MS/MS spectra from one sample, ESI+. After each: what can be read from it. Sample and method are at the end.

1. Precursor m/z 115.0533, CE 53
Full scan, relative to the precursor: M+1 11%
51.0229(4) C4H3+ loss of C5H4
65.0391(5) C5H5+ loss of C4H2
89.0387(14) C7H5+ loss of C2H2
91.9485(11)
115.0547(100) precursor
ID: Ion formula probably C9H7+. (p = 0.87). Elutes at 3.1 min.

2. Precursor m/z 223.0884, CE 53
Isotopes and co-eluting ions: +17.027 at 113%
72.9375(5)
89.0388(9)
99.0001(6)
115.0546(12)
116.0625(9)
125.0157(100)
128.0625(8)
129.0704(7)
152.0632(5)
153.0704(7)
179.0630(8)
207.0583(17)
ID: Formula candidates: C13H16ClO+ (66% of fragment height). Elutes at 3.2 min.

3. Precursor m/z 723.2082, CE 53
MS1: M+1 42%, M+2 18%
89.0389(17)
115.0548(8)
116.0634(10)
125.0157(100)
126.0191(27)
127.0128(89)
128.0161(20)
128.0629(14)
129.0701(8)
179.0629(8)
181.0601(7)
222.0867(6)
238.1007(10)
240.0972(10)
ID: No confident match or formula. Elutes at 3.2 min.

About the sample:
Species: Rattus norvegicus
Acquired on: Thermo Q Exactive Orbitrap
Sample: treatment: fluoxetine; health: chronic social isolation (depression model); material: serum; time: 3 weeks treatment; dose: 15 mg/kg/day; chromatography: HILIC; SeQuant ZIC-HILIC (150 x 2.1mm,5um)
Data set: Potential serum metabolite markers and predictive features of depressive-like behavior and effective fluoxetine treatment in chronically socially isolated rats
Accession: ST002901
